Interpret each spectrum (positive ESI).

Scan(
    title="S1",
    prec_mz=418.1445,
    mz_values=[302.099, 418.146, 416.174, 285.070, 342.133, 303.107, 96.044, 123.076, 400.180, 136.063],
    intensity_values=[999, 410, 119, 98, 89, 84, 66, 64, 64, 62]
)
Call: Ranked ion formulas (unconfirmed): C20H24N3O5S+ 0.25. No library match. Elutes at 8.4 min.

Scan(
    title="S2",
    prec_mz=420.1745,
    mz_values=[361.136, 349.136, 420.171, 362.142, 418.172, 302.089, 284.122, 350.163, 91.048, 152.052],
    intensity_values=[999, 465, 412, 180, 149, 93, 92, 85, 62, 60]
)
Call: Ranked ion formulas (unconfirmed): C24H26N3O2S+ 0.12. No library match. Elutes at 9.0 min.

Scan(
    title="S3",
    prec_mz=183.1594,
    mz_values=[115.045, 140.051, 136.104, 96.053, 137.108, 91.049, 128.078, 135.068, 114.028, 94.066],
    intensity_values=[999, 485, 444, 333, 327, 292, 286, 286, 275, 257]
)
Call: Fragments with one fitting formula: 137.108 C8H13N2+, 94.066 C6H8N+. No formula scored well. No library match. Elutes at 7.9 min.

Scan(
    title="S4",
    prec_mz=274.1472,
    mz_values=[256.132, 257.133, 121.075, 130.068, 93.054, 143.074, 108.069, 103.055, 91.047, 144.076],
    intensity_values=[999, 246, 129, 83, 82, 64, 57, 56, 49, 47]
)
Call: Fragments with one fitting formula: 93.054 C3H9O3+. Ranked ion formulas (unconfirmed): C16H20NO3+ 0.14. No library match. Elutes at 8.1 min.

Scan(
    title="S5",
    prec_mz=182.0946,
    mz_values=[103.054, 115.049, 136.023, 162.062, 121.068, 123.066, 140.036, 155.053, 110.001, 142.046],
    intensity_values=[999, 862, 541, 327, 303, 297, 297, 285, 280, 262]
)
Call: No formula scored well. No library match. Elutes at 8.2 min.

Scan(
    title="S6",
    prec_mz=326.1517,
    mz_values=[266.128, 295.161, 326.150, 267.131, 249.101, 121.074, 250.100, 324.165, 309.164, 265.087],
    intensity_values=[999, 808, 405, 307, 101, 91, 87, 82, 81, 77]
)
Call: Losses from the precursor: C2H4O2 to 266.128. No formula scored well. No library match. Elutes at 7.9 min.

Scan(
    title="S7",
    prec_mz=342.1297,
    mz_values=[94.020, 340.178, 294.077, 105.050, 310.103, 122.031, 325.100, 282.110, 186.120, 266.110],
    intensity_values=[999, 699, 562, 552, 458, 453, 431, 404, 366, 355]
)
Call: Losses from the precursor: NH3 to 325.100, CH4O to 310.103, C2H4O2 to 282.110. No formula scored well. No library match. Elutes at 9.4 min.

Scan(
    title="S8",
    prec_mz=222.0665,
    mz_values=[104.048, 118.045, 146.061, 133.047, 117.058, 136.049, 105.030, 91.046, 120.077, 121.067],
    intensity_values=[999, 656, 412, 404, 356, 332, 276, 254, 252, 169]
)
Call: No formula scored well. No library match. Elutes at 9.2 min.

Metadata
Species: Bacteria (unidentified marine isolate)
Acquired on: micrOTOF-Q II
Insecticidal activity class: C
Medium: A1 liquid medium
Method: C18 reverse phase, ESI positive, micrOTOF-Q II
Material: bacterial culture extract
Extract: ethyl acetate
Dataset: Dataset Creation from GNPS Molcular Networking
Tags: Marine, Bacteria
Repository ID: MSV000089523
